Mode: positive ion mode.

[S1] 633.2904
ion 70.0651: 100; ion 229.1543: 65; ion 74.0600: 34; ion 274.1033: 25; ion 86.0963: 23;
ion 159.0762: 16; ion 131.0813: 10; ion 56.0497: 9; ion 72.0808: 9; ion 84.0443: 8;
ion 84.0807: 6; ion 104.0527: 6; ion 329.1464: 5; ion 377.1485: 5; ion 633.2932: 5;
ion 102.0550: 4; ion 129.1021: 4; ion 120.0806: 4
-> By mass alone: 159.0762 C6H11N2O3+, 131.0813 C5H11N2O2+, 86.0963 C5H12N+, 84.0807 C5H10N+, 84.0443 C4H6NO+, 74.0600 C3H8NO+, 72.0808 C4H10N+, 70.0651 C4H8N+, 56.0497 C3H6N+. Possible markers: 86.0963 (leucine or isoleucine immonium), 70.0651 (proline immonium). Formula: undetermined. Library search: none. Retention time: 4.2 min.

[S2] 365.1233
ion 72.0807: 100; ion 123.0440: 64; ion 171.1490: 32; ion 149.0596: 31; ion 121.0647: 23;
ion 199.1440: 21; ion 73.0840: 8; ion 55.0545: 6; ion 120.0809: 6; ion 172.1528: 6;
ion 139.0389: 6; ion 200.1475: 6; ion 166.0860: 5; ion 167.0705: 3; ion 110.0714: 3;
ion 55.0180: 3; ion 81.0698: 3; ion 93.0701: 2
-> Ion formula probably C18H21O8+. Some main peaks are unassigned, so the spectrum may be mixed. Retention time: 4.2 min.

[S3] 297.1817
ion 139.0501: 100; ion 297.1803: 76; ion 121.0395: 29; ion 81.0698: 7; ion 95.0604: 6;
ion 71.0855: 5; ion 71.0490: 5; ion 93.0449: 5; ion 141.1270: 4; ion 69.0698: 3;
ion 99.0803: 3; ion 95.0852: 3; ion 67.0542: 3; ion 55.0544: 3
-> Ion formula probably C15H25N2O4+. This spectrum alone may not be enough to confirm it. Estimated probability 0.52. Retention time: 4.2 min.
Peak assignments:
m/z 71.0490 C4H7O+
m/z 71.0855 C5H11+
m/z 81.0698 C6H9+
m/z 93.0449 C5H5N2+
m/z 95.0604 C5H7N2+
m/z 121.0395 C6H5N2O+
m/z 139.0501 C6H7N2O2+
m/z 297.1803 C15H25N2O4+ (precursor)

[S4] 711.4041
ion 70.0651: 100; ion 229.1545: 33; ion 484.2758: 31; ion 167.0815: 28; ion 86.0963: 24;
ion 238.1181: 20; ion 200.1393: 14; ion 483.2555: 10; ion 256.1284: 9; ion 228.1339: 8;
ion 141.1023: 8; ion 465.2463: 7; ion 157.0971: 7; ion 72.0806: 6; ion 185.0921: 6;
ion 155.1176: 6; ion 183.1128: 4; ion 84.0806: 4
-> By mass alone: 167.0815 C8H11N2O2+, 157.0971 C7H13N2O2+, 155.1176 C8H15N2O+, 141.1023 C7H13N2O+, 86.0963 C5H12N+, 72.0806 C4H10N+, 70.0651 C4H8N+. Possible markers: 86.0963 (leucine or isoleucine immonium), 70.0651 (proline immonium). Formula: undetermined. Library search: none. Retention time: 4.2 min.

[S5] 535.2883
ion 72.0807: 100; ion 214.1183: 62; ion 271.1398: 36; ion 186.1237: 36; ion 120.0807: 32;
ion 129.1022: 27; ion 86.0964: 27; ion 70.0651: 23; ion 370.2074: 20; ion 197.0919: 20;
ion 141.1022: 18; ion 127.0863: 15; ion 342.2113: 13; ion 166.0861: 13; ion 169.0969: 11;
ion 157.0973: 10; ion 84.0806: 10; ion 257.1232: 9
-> By mass alone: 169.0969 C8H13N2O2+, 157.0973 C7H13N2O2+, 141.1022 C7H13N2O+, 129.1022 C6H13N2O+, 120.0807 C8H10N+, 86.0964 C5H12N+, 84.0806 C5H10N+, 72.0807 C4H10N+, 70.0651 C4H8N+. Possible markers: 120.0807 (phenylalanine immonium), 86.0964 (leucine or isoleucine immonium), 70.0651 (proline immonium). Formula: undetermined. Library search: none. Retention time: 4.3 min.

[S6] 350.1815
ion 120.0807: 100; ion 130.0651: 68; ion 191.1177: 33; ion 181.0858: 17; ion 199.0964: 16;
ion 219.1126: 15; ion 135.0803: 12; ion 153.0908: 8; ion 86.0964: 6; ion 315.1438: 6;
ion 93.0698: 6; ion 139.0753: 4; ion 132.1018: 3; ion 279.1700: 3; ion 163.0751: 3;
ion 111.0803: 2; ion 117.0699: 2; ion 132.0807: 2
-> By mass alone: 135.0803 C9H11O+, 130.0651 C9H8N+, 120.0807 C8H10N+, 93.0698 C7H9+, 86.0964 C5H12N+. Possible markers: 130.0651 (indole methylene), 120.0807 (phenylalanine immonium). Formula: undetermined. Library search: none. Retention time: 4.3 min.

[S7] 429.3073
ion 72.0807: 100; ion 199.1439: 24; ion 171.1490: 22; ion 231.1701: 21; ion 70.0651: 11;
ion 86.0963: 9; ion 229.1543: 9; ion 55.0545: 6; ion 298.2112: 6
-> Likely formula C21H40N4O5 ([M+H]+, ion C21H41N4O5+). Likely class: Polypeptides. A better scan would help confirm this. Estimated probability 0.93. Retention time: 4.3 min.
Peak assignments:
m/z 55.0545 C4H7+
m/z 70.0651 C4H8N+
m/z 72.0807 C4H10N+
m/z 86.0963 C5H12N+
m/z 171.1490 C9H19N2O+
m/z 199.1439 C10H19N2O2+
m/z 229.1543 C11H21N2O3+
m/z 231.1701 C11H23N2O3+
m/z 298.2112 C15H28N3O3+

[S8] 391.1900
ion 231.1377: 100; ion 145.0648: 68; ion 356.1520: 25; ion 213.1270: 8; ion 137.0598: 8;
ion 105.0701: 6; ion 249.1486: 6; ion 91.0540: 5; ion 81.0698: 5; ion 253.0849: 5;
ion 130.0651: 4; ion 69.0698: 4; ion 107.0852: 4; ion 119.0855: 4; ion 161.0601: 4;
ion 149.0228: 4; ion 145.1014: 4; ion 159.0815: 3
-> Precursor loses H2O + NH3 to 356.1520. Ranked ion formulas (unconfirmed): C17H31N2O6S+ (97% of fragment height). The first would be C17H30N2O6S as [M+H]+. If C17H31N2O6S+: fragment formulas: 356.1520 C17H26NO5S+, 253.0849 C8H17N2O5S+, 249.1486 C15H21O3+, 231.1377 C15H19O2+, 213.1270 C15H17O+, 145.0648 C10H9O+, 137.0598 C8H9O2+, 130.0651 C9H8N+, 105.0701 C8H9+, 91.0540 C7H7+, 81.0698 C6H9+, 69.0698 C5H9+. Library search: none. Retention time: 4.3 min.

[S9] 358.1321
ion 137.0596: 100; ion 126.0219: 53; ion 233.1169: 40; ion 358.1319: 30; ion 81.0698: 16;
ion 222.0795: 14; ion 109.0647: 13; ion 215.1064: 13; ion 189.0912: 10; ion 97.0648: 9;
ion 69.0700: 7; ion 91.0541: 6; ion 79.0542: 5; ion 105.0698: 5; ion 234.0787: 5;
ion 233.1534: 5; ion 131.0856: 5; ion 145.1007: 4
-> Likely formula C16H23NO6S ([M+H]+, ion C16H24NO6S+). Estimated probability 0.86. Retention time: 4.3 min.
Peak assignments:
m/z 69.0700 C5H9+
m/z 79.0542 C6H7+
m/z 81.0698 C6H9+
m/z 91.0541 C7H7+
m/z 97.0648 C6H9O+
m/z 105.0698 C8H9+
m/z 109.0647 C7H9O+
m/z 126.0219 C2H8NO3S+
m/z 131.0856 C10H11+
m/z 137.0596 C8H9O2+
m/z 145.1007 C11H13+
m/z 189.0912 C12H13O2+
m/z 215.1064 C14H15O2+
m/z 222.0795 C8H16NO4S+
m/z 233.1169 C14H17O3+
m/z 233.1534 C15H21O2+
m/z 234.0787 C9H16NO4S+
m/z 358.1319 C16H24NO6S+ (precursor)
Chance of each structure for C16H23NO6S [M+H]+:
Cc1cc(O)cc2c1OC(C)(CCC(=O)NCCS(=O)(=O)O)CC2 (in silico), p=18%
none of these, p=82%

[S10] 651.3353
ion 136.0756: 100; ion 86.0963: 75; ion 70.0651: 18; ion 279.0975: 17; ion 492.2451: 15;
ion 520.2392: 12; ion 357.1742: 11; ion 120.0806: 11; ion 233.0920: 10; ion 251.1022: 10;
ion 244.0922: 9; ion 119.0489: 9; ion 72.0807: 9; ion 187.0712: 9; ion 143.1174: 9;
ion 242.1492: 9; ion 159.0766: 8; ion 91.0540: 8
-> Likely formula C30H46N6O10 ([M+H]+, ion C30H47N6O10+). Estimated probability 0.80. Retention time: 4.4 min.
Peak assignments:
m/z 70.0651 C4H8N+
m/z 72.0807 C4H10N+
m/z 86.0963 C5H12N+
m/z 91.0540 C7H7+
m/z 119.0489 C8H7O+
m/z 120.0806 C8H10N+
m/z 136.0756 C8H10NO+
m/z 143.1174 C7H15N2O+
m/z 159.0766 C6H11N2O3+
m/z 187.0712 C7H11N2O4+
m/z 233.0920 C12H13N2O3+
m/z 242.1492 C11H20N3O3+
m/z 244.0922 C9H14N3O5+
m/z 251.1022 C12H15N2O4+
m/z 492.2451 C23H34N5O7+
m/z 520.2392 C24H34N5O8+
Chance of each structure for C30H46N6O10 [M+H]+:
CCC(C)C(NC(=O)C(CCC(N)=O)NC(=O)C(CC(=O)O)NC(=O)C(N)Cc1ccc(O)cc1)C(=O)NC(CC(C)C)C(=O)O, p=22%
CCC(C)C(NC(=O)C(CC(C)C)NC(=O)C(Cc1ccc(O)cc1)NC(=O)C(N)CC(N)=O)C(=O)NC(CCC(=O)O)C(=O)O, p=6%
CC(C)CC(NC(=O)C(Cc1ccc(O)cc1)NC(=O)C(N)C(C)C)C(=O)NC(CCC(=O)O)C(=O)NC(CCC(N)=O)C(=O)O, p=3%
none of these, p=69%

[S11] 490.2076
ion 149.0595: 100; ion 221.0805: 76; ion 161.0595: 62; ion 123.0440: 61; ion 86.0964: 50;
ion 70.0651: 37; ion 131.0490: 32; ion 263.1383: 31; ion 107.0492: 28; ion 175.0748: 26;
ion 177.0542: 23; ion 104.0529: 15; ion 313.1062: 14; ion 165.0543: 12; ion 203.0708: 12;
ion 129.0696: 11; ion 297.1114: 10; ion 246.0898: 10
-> Ranked ion formulas (unconfirmed): C25H32NO9+ (88% of fragment height). If C25H32NO9+: main product ions: 313.1062 C18H17O5+, 297.1114 C18H17O4+, 221.0805 C12H13O4+, 203.0708 C12H11O3+, 177.0542 C10H9O3+, 175.0748 C11H11O2+, 165.0543 C9H9O3+, 161.0595 C10H9O2+, 149.0595 C9H9O2+, 131.0490 C9H7O+, 129.0696 C10H9+, 123.0440 C7H7O2+, 107.0492 C7H7O+. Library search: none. Retention time: 4.4 min.

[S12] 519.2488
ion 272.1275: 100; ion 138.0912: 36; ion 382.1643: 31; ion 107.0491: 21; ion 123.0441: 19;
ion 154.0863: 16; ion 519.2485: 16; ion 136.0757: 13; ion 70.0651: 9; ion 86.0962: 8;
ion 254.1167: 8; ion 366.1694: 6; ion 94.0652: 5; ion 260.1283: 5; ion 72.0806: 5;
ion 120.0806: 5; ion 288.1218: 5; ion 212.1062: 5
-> Ion formula probably C30H35N2O6+. Estimated probability 0.66. Retention time: 4.4 min.
Peak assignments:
m/z 70.0651 C4H8N+
m/z 72.0806 C4H10N+
m/z 86.0962 C5H12N+
m/z 94.0652 C6H8N+
m/z 107.0491 C7H7O+
m/z 120.0806 C8H10N+
m/z 123.0441 C7H7O2+
m/z 136.0757 C8H10NO+
m/z 138.0912 C8H12NO+
m/z 154.0863 C8H12NO2+
m/z 212.1062 C14H14NO+
m/z 254.1167 C16H16NO2+
m/z 260.1283 C15H18NO3+
m/z 272.1275 C16H18NO3+
m/z 288.1218 C16H18NO4+
m/z 366.1694 C22H24NO4+
m/z 382.1643 C22H24NO5+
m/z 519.2485 C30H35N2O6+ (precursor)

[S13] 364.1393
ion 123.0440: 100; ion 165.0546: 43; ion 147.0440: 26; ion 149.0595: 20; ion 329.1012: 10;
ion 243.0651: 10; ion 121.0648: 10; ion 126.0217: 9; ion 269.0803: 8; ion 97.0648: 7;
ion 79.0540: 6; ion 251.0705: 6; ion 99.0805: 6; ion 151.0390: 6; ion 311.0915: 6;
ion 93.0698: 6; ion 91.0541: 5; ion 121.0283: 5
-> Ion formula probably C18H22NO7+. Estimated probability 0.70. Retention time: 4.4 min.
Peak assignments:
m/z 79.0540 C6H7+
m/z 91.0541 C7H7+
m/z 93.0698 C7H9+
m/z 97.0648 C6H9O+
m/z 99.0805 C6H11O+
m/z 121.0283 C7H5O2+
m/z 121.0648 C8H9O+
m/z 123.0440 C7H7O2+
m/z 147.0440 C9H7O2+
m/z 149.0595 C9H9O2+
m/z 151.0390 C8H7O3+
m/z 165.0546 C9H9O3+
m/z 243.0651 C14H11O4+
m/z 251.0705 C16H11O3+
m/z 269.0803 C16H13O4+ (loss of C2H9NO3)
m/z 311.0915 C18H15O5+ (loss of 2 H2O + NH3)
m/z 329.1012 C18H17O6+ (loss of H2O + NH3)

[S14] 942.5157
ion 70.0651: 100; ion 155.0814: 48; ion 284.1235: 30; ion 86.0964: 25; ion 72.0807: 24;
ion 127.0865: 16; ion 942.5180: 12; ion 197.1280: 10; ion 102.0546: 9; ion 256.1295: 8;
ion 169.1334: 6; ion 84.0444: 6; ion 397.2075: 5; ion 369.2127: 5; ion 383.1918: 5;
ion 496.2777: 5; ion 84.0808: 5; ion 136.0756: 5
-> Ion formula probably C42H72N9O15+. Estimated probability 0.55. Retention time: 4.4 min.
Peak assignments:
m/z 70.0651 C4H8N+
m/z 72.0807 C4H10N+
m/z 84.0444 C4H6NO+
m/z 84.0808 C5H10N+
m/z 86.0964 C5H12N+
m/z 102.0546 C4H8NO2+
m/z 127.0865 C6H11N2O+
m/z 136.0756 C8H10NO+
m/z 155.0814 C7H11N2O2+
m/z 169.1334 C9H17N2O+
m/z 197.1280 C10H17N2O2+
m/z 284.1235 C12H18N3O5+
m/z 942.5180 C42H72N9O15+ (precursor)

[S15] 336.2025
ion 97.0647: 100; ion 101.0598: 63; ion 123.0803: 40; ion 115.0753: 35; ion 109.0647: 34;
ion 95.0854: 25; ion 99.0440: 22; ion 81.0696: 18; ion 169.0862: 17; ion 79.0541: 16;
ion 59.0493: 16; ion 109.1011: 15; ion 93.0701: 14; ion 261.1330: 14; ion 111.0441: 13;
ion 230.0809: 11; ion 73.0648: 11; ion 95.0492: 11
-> Likely formula C15H26O7 ([M+NH4]+, ion C15H30NO7+). Estimated probability 0.85. Retention time: 4.4 min.
Peak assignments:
m/z 59.0493 C3H7O+
m/z 73.0648 C4H9O+
m/z 79.0541 C6H7+
m/z 81.0696 C6H9+
m/z 93.0701 C7H9+
m/z 95.0492 C6H7O+
m/z 95.0854 C7H11+
m/z 97.0647 C6H9O+
m/z 99.0440 C5H7O2+
m/z 101.0598 C5H9O2+
m/z 109.0647 C7H9O+
m/z 109.1011 C8H13+
m/z 111.0441 C6H7O2+
m/z 115.0753 C6H11O2+
m/z 123.0803 C8H11O+
m/z 169.0862 C9H13O3+
m/z 261.1330 C12H21O6+ (loss of C3H9NO)

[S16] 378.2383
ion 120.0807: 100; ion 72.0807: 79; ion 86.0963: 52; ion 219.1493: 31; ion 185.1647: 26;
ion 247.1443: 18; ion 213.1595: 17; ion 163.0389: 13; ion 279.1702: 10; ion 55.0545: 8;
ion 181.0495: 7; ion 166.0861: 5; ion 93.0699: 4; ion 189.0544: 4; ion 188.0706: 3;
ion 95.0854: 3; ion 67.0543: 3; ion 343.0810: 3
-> Tentatively Val-Phe-Ile, CCC(C)C(NC(=O)C(Cc1ccccc1)NC(=O)C(N)C(C)C)C(=O)O or a related isomer (C20H31N3O4, [M+H]+). Likely class: Polypeptides. Estimated probability 0.52. Retention time: 4.4 min.
Peak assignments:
m/z 55.0545 C4H7+
m/z 72.0807 C4H10N+
m/z 86.0963 C5H12N+
m/z 120.0807 C8H10N+
m/z 163.0389 C9H7O3+
m/z 166.0861 C9H12NO2+
m/z 181.0495 C9H9O4+
m/z 185.1647 C10H21N2O+
m/z 213.1595 C11H21N2O2+
m/z 219.1493 C13H19N2O+
m/z 247.1443 C14H19N2O2+
m/z 279.1702 C15H23N2O3+ (loss of C5H9NO)

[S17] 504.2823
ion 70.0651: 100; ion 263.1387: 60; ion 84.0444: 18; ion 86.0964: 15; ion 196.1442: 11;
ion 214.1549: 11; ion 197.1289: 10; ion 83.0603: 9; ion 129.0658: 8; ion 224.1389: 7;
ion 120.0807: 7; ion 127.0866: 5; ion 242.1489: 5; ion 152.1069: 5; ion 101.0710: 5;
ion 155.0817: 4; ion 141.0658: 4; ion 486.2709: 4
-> Likely formula C25H37N5O6 ([M+H]+, ion C25H38N5O6+). Estimated probability 0.88. Retention time: 4.5 min.
Peak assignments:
m/z 70.0651 C4H8N+
m/z 83.0603 C4H7N2+
m/z 84.0444 C4H6NO+
m/z 86.0964 C5H12N+
m/z 101.0710 C4H9N2O+
m/z 120.0807 C8H10N+
m/z 127.0866 C6H11N2O+
m/z 129.0658 C5H9N2O2+
m/z 141.0658 C6H9N2O2+
m/z 152.1069 C9H14NO+
m/z 155.0817 C7H11N2O2+
m/z 196.1442 C10H18N3O+
m/z 197.1289 C10H17N2O2+
m/z 214.1549 C10H20N3O2+
m/z 224.1389 C11H18N3O2+
m/z 242.1489 C11H20N3O3+
m/z 263.1387 C14H19N2O3+
m/z 486.2709 C25H36N5O5+ (loss of H2O)
Chance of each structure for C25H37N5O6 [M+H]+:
CCC(C)C(NC(=O)C(N)CCC(N)=O)C(=O)N1CCCC1C(=O)NC(Cc1ccccc1)C(=O)O (in silico), p=15%
CC(C)CC(NC(=O)C(N)CCC(N)=O)C(=O)N1CCCC1C(=O)NC(Cc1ccccc1)C(=O)O (in silico), p=3%
none of these, p=82%

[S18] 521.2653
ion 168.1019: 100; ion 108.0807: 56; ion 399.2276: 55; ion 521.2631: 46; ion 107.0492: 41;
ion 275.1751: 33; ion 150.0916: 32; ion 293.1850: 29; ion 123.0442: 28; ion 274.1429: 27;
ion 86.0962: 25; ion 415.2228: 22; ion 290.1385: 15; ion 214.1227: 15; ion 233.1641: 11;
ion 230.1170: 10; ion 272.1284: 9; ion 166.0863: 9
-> Ion formula probably C30H37N2O6+. Estimated probability 0.53. Retention time: 4.5 min.
Peak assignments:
m/z 86.0962 C5H12N+
m/z 107.0492 C7H7O+
m/z 108.0807 C7H10N+
m/z 123.0442 C7H7O2+
m/z 150.0916 C9H12NO+
m/z 166.0863 C9H12NO2+
m/z 168.1019 C9H14NO2+
m/z 214.1227 C14H16NO+
m/z 230.1170 C14H16NO2+
m/z 233.1641 C14H21N2O+
m/z 272.1284 C16H18NO3+
m/z 274.1429 C16H20NO3+
m/z 275.1751 C16H23N2O2+
m/z 290.1385 C16H20NO4+
m/z 293.1850 C16H25N2O3+
m/z 399.2276 C23H31N2O4+
m/z 415.2228 C23H31N2O5+
m/z 521.2631 C30H37N2O6+ (precursor)

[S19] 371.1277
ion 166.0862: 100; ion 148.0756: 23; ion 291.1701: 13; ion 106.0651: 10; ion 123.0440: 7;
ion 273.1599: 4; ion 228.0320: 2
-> Ion formula probably C16H23N2O6S+. This ion alone may not settle the call. Estimated probability 0.79. Retention time: 4.5 min.
Peak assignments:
m/z 106.0651 C7H8N+
m/z 123.0440 C7H7O2+
m/z 148.0756 C9H10NO+
m/z 166.0862 C9H12NO2+
m/z 291.1701 C16H23N2O3+ (loss of SO3)

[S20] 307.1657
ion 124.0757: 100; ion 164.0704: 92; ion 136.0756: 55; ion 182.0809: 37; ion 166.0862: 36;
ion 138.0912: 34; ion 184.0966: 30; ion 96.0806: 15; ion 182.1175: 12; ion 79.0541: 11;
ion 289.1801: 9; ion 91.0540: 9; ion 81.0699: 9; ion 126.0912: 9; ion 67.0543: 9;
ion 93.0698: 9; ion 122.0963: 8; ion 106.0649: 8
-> Ion formula probably C16H23N2O4+. Estimated probability 0.72. Retention time: 4.5 min.
Peak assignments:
m/z 67.0543 C5H7+
m/z 79.0541 C6H7+
m/z 81.0699 C6H9+
m/z 91.0540 C7H7+
m/z 93.0698 C7H9+
m/z 96.0806 C6H10N+
m/z 106.0649 C7H8N+
m/z 122.0963 C8H12N+
m/z 124.0757 C7H10NO+
m/z 126.0912 C7H12NO+
m/z 136.0756 C8H10NO+
m/z 138.0912 C8H12NO+
m/z 164.0704 C9H10NO2+
m/z 166.0862 C9H12NO2+
m/z 182.0809 C9H12NO3+
m/z 182.1175 C10H16NO2+
m/z 184.0966 C9H14NO3+

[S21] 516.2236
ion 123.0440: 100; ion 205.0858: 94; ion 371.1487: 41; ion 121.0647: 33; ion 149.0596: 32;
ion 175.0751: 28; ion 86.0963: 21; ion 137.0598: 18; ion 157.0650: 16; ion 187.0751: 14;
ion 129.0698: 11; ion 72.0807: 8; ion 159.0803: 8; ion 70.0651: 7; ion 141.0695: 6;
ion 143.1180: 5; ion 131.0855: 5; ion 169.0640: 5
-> Ranked ion formulas (unconfirmed): C27H34NO9+ (97% of fragment height). If C27H34NO9+: fragments: 371.1487 C21H23O6+, 205.0858 C12H13O3+, 187.0751 C12H11O2+, 175.0751 C11H11O2+, 169.0640 C12H9O+, 159.0803 C11H11O+, 157.0650 C11H9O+, 149.0596 C9H9O2+, 141.0695 C11H9+, 137.0598 C8H9O2+, 131.0855 C10H11+, 129.0698 C10H9+, 123.0440 C7H7O2+, 121.0647 C8H9O+. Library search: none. Retention time: 4.5 min.

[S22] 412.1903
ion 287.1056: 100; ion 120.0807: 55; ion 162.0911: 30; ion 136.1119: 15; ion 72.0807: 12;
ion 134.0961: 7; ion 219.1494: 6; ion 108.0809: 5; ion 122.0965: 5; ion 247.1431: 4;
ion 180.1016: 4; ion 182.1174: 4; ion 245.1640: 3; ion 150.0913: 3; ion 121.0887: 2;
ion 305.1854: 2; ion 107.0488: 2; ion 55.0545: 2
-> Ranked ion formulas (unconfirmed): C19H30N3O5S+ (100% of fragment height). The first would be C19H29N3O5S as [M+H]+. If C19H30N3O5S+: main product ions: 287.1056 C12H19N2O4S+, 247.1431 C14H19N2O2+, 219.1494 C13H19N2O+, 180.1016 C10H14NO2+, 162.0911 C10H12NO+, 136.1119 C9H14N+, 134.0961 C9H12N+, 122.0965 C8H12N+, 120.0807 C8H10N+, 108.0809 C7H10N+, 72.0807 C4H10N+. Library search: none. Retention time: 4.6 min.

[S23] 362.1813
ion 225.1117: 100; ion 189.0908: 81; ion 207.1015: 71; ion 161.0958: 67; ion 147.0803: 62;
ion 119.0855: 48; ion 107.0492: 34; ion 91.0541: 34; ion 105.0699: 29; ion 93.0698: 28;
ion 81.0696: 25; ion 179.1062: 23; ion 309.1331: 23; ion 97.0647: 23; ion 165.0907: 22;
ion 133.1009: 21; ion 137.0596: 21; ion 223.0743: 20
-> Ion formula probably C16H28NO8+. Estimated probability 0.70. Retention time: 4.6 min.
Peak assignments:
m/z 81.0696 C6H9+
m/z 91.0541 C7H7+
m/z 93.0698 C7H9+
m/z 97.0647 C6H9O+
m/z 105.0699 C8H9+
m/z 107.0492 C7H7O+
m/z 119.0855 C9H11+
m/z 133.1009 C10H13+
m/z 137.0596 C8H9O2+
m/z 147.0803 C10H11O+
m/z 161.0958 C11H13O+
m/z 165.0907 C10H13O2+
m/z 179.1062 C11H15O2+
m/z 189.0908 C12H13O2+
m/z 225.1117 C12H17O4+
m/z 309.1331 C16H21O6+ (loss of 2 H2O + NH3)

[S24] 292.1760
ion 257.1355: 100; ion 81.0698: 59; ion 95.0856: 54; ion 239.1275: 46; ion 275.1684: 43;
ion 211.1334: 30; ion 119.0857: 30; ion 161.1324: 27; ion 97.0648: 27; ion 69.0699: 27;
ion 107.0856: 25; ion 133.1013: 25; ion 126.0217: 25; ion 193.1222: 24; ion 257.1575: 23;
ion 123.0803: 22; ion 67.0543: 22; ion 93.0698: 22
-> Ion formula probably C13H26NO6+. Estimated probability 0.76. Retention time: 4.6 min.
Peak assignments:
m/z 67.0543 C5H7+
m/z 69.0699 C5H9+
m/z 81.0698 C6H9+
m/z 93.0698 C7H9+
m/z 95.0856 C7H11+
m/z 97.0648 C6H9O+
m/z 107.0856 C8H11+
m/z 119.0857 C9H11+
m/z 123.0803 C8H11O+
m/z 133.1013 C10H13+
m/z 161.1324 C12H17+
m/z 193.1222 C12H17O2+ (loss of CH9NO4)
m/z 211.1334 C12H19O3+ (loss of CH7NO3)
m/z 239.1275 C13H19O4+ (loss of 2 H2O + NH3)

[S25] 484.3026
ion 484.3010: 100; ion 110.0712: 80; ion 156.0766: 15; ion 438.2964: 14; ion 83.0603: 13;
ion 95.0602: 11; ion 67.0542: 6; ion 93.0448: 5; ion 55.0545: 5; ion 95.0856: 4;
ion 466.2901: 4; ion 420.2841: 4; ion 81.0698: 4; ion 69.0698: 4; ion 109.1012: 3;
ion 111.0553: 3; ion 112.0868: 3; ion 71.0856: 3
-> Likely formula C24H41N3O7 ([M+H]+, ion C24H42N3O7+). Likely class: Carboxylic acids and derivatives. A better scan would help confirm this. Estimated probability 0.73. Retention time: 4.6 min.
Peak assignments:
m/z 55.0545 C4H7+
m/z 67.0542 C5H7+
m/z 69.0698 C5H9+
m/z 81.0698 C6H9+
m/z 83.0603 C4H7N2+
m/z 93.0448 C5H5N2+
m/z 95.0602 C5H7N2+
m/z 95.0856 C7H11+
m/z 109.1012 C8H13+
m/z 110.0712 C5H8N3+
m/z 111.0553 C5H7N2O+
m/z 156.0766 C6H10N3O2+
m/z 420.2841 C23H38N3O4+ (loss of CH2O2 + H2O)
m/z 438.2964 C23H40N3O5+ (loss of CH2O2)
m/z 466.2901 C24H40N3O6+ (loss of H2O)
m/z 484.3010 C24H42N3O7+ (precursor)

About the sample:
Sample origin: Mus musculus
Acquired on: Q Exactive
Study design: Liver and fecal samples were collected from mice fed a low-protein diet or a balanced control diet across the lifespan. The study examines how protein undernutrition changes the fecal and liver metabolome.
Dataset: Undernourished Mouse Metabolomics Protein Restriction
